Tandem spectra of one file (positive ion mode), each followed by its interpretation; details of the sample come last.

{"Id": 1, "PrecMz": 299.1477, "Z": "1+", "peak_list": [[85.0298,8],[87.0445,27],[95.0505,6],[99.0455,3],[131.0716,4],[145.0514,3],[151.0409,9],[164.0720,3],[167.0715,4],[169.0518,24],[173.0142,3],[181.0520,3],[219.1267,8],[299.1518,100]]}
Low-mass fragments fit 87.0445 C4H7O2+. No confident formula. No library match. RT 39 s.

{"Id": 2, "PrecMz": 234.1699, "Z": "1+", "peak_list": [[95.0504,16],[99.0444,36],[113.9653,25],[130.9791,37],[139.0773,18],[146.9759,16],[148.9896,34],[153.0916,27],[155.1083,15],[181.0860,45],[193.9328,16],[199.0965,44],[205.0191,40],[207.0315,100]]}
C11H24NO4+; most likely C11H20O4 as [M+NH4]+. No structure assigned. Much of the strong signal is not assigned to this ion. RT 42 s.

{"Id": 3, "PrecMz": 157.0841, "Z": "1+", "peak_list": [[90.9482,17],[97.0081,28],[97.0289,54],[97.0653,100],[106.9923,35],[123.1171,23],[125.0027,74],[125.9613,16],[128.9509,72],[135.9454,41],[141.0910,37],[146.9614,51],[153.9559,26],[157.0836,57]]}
Tentative composition C6H14NaO3+. This spectrum alone may not be enough to confirm it. Much of the strong signal is not assigned to this ion. RT 41 s.

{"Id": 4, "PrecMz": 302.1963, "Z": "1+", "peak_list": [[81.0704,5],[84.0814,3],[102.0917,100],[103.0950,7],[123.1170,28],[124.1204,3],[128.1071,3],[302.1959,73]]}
[M+H]+ of C15H27NO5; best candidate, uncertain: CC1(C)CC(OC(=O)CCC(=O)O)CC(C)(C)N1CCO. RT 41 s.
Chance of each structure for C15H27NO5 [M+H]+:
  CC1(C)CC(OC(=O)CCC(=O)O)CC(C)(C)N1CCO, p=66%
  CC1(C)CC(O)CC(C)(C)N1CCOC(=O)CCC(=O)O, p=5%
  CCON1C(C)(C)CC(OC(=O)CCC(=O)O)CC1(C)C, p=4%
  CC(O)N1C(C)(C)CC(OC(=O)CCC(=O)O)CC1(C)C, p=3%
  something else, p=22%
Peaks:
  81.0704 = C6H9+
  102.0917 = C5H12NO+
  123.1170 = C9H15+
  302.1959 = precursor

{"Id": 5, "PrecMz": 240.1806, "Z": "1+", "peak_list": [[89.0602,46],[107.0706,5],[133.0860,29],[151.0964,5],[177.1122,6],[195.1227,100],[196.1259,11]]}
Likely 3,6,9,12-Tetraoxatetradecan-1-ol, CCOCCOCCOCCOCCO (C10H22O5, [M+NH4]+). Class: Organooxygen compounds. RT 39 s.
Chance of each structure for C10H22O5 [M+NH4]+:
  3,6,9,12-Tetraoxatetradecan-1-ol, CCOCCOCCOCCOCCO, p=73%
  something else, p=27%
Peaks:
  89.0602 = C4H9O2+
  107.0706 = C4H11O3+
  151.0964 = C6H15O4+ loss of C4H11NO
  177.1122 = C8H17O4+ loss of C2H9NO
  195.1227 = C8H19O5+ loss of C2H7N

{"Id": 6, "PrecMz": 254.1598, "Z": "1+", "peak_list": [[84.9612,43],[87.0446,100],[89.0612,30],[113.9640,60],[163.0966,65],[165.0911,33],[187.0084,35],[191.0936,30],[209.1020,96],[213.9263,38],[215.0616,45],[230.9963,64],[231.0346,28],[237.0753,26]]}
Tentative composition C10H24NO6+. Much of the strong signal is not assigned to this ion. RT 40 s.

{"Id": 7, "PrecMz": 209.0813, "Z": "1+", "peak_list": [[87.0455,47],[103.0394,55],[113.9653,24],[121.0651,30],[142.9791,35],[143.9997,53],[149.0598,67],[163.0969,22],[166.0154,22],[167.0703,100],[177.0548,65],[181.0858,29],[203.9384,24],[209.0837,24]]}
The ion is C11H13O4+. Much of the strong signal is not assigned to this ion. RT 32 s.

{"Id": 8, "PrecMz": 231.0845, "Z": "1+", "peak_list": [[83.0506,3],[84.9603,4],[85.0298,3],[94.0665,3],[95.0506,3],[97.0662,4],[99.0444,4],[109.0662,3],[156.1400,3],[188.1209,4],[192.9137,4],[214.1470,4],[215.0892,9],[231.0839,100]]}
Tentative composition C8H16NaO6+. A better scan would help confirm this. RT 34 s.

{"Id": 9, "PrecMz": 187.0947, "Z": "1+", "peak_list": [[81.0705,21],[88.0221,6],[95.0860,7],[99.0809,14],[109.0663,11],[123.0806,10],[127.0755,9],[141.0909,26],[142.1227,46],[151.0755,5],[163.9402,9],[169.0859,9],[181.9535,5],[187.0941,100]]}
Low-mass fragments fit 127.0755 C7H11O2+. No confident formula. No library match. RT 44 s.

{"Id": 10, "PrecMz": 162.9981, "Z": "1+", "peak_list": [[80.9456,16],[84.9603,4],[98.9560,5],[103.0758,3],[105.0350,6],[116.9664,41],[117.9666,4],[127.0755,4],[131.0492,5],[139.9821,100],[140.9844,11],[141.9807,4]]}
Reads as inorganic or metal-containing ion. RT 40 s.

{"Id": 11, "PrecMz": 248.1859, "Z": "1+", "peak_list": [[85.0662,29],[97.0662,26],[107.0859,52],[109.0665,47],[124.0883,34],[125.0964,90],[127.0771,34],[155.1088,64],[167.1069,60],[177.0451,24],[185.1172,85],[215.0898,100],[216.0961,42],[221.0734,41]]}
Tentative composition C12H26NO4+. A better scan would help confirm this. Much of the strong signal is not assigned to this ion. RT 42 s.

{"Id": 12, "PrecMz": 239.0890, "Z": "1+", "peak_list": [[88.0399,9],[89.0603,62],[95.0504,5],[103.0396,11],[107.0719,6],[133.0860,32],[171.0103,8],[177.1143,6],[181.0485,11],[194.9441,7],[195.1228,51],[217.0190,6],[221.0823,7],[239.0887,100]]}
Tentative composition C10H16NaO5+. This ion alone may not settle the call. RT 43 s.
Peaks:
  89.0603 = C4H9O2+
  103.0396 = C4H7O3+
  133.0860 = C6H13O3+
  239.0887 = precursor

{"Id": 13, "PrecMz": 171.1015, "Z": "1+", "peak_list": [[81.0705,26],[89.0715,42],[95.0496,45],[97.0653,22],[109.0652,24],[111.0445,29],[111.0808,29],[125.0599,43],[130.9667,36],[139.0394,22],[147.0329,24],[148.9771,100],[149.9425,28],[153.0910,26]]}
C9H15O3+; most likely C9H14O3 as [M+H]+. No structure assigned. RT 33 s.
Peaks:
  81.0705 = C6H9+ loss of C3H6O3
  95.0496 = C6H7O+ loss of C3H8O2
  97.0653 = C6H9O+ loss of C3H6O2
  109.0652 = C7H9O+ loss of C2H6O2
  111.0445 = C6H7O2+ loss of C3H8O
  111.0808 = C7H11O+ loss of C2H4O2
  125.0599 = C7H9O2+ loss of C2H6O
  153.0910 = C9H13O2+ loss of H2O

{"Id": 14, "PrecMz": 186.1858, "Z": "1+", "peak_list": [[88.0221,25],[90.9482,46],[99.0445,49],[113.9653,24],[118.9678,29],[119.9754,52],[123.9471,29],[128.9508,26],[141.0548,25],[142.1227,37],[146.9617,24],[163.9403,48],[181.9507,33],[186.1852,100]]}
Tentative composition C11H24NO+. A better scan would help confirm this. Much of the strong signal is not assigned to this ion. RT 32 s.

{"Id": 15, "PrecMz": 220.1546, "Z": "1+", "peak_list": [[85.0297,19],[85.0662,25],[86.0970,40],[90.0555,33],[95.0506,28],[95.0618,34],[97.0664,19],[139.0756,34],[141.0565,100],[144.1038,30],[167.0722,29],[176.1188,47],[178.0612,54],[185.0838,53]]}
The ion is C10H22NO4+. This ion alone may not settle the call. Much of the strong signal is not assigned to this ion. RT 34 s.

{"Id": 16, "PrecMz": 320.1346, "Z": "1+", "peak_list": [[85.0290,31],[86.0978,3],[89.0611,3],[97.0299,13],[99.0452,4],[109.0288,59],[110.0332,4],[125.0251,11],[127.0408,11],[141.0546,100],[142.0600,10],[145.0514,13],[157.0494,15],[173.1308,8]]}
C13H22NO8+; most likely C13H18O8 as [M+NH4]+. No structure assigned. A better scan would help confirm this. RT 35 s.
Peaks:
  85.0290 = C4H5O2+
  99.0452 = C5H7O2+
  109.0288 = C6H5O2+
  141.0546 = C7H9O3+
  157.0494 = C7H9O4+

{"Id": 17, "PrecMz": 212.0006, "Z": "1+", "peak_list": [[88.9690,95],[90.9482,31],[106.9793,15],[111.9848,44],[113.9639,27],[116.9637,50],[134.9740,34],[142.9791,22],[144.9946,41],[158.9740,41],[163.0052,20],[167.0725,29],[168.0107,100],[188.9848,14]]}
Probably not a sample metabolite as such: iron adduct ion, FeC7H10NO3+. RT 33 s.

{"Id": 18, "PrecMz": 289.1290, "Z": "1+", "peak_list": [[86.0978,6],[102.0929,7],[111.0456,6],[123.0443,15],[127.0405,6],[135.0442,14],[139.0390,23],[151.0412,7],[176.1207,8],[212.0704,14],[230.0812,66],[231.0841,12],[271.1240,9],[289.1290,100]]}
C14H17N4O3+; most likely C14H16N4O3 as [M+H]+. No structure assigned. RT 38 s.
Peaks:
  123.0443 = C7H7O2+
  135.0442 = C8H7O2+
  139.0390 = C7H7O3+
  176.1207 = C12H16O+•
  212.0704 = C13H10NO2+ loss of CH7N3O
  230.0812 = C13H12NO3+ loss of CH5N3
  289.1290 = precursor

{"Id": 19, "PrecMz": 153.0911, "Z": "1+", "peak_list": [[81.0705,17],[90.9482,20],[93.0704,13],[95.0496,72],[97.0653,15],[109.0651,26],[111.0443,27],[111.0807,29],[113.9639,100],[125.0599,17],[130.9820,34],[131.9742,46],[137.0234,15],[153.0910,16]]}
C9H13O2+; most likely C9H12O2 as [M+H]+. No structure assigned. RT 43 s.

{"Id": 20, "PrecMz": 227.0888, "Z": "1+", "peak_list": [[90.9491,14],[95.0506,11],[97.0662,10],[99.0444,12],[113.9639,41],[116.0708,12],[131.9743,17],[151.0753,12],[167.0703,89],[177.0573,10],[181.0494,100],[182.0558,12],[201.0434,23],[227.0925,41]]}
The ion is C9H16NaO5+. This ion alone may not settle the call. Much of the strong signal is not assigned to this ion. RT 38 s.

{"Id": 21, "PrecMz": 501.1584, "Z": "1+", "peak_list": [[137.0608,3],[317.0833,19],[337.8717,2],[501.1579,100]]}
C20H30NaO13+; most likely C20H30O13 as [M+Na]+. No structure assigned. RT 35 s.

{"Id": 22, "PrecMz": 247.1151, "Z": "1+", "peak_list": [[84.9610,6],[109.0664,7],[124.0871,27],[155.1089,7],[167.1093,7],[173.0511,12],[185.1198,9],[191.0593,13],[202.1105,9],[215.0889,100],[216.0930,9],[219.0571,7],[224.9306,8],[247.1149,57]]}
Neutral losses: CH4O to 215.0889. Low-mass fragments fit 124.0871 C6H10N3+. No confident formula. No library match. RT 40 s.

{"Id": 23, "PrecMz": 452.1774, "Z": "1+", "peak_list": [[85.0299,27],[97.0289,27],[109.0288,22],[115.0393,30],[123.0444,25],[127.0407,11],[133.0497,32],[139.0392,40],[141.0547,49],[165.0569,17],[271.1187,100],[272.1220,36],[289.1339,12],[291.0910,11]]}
Tentatively COc1cc(OC2OC(COC3OCC(O)(CO)C3O)C(O)C(O)C2O)ccc1O or a related isomer (C18H26O12, [M+NH4]+). RT 35 s.
Peaks:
  97.0289 = C5H5O2+
  109.0288 = C6H5O2+
  115.0393 = C5H7O3+
  123.0444 = C7H7O2+
  133.0497 = C5H9O4+
  139.0392 = C7H7O3+
  141.0547 = C7H9O3+
  165.0569 = C12H7N+•
  271.1187 = C13H19O6+

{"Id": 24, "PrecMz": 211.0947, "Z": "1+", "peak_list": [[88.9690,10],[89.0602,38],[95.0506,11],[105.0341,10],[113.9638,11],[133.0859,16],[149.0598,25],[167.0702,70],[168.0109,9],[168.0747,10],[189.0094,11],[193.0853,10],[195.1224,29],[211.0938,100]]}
Tentative composition C9H16NaO4+. A better scan would help confirm this. RT 38 s.

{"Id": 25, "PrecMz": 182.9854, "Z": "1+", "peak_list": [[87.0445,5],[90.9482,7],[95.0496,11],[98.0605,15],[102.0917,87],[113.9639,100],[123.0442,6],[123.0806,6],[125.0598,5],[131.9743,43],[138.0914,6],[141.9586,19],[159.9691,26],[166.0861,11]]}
Probably not a sample metabolite as such: iron adduct ion, FeC5H7N2O2+. RT 42 s.

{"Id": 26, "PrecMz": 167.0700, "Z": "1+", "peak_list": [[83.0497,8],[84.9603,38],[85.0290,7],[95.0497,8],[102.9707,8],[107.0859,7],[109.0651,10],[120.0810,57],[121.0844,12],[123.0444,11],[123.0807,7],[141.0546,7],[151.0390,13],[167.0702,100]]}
Low-mass fragments fit 123.0444 C7H7O2+, 109.0651 C7H9O+, 107.0859 C8H11+, 95.0497 C6H7O+, 85.0290 C4H5O2+, 83.0497 C5H7O+. No confident formula. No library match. RT 39 s.

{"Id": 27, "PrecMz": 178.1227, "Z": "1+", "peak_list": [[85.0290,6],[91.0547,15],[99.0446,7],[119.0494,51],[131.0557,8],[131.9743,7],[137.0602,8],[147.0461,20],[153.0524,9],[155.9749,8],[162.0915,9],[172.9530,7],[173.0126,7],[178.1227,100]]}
C11H16NO+; most likely C11H15NO as [M+H]+. No structure assigned. RT 32 s.

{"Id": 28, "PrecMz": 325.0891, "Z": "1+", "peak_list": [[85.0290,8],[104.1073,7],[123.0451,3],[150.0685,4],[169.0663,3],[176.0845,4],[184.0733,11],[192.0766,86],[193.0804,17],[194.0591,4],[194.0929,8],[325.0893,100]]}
Tentative composition C13H18NaO8+. RT 33 s.
Peaks:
  85.0290 = C4H5O2+
  184.0733 = C9H12O4+•
  325.0893 = precursor

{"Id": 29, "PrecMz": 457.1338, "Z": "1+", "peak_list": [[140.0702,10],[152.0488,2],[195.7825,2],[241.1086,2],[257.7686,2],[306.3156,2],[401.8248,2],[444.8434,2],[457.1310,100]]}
Tentative composition C18H26NaO12+. A better scan would help confirm this. RT 35 s.

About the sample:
Source given for the study: environmental samples
Acquired on: Q Exactive
Study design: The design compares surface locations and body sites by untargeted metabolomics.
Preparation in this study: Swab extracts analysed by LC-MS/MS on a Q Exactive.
Material: car surface swab
Area: Driver
Dataset: MS Human habitat Group 3
Repository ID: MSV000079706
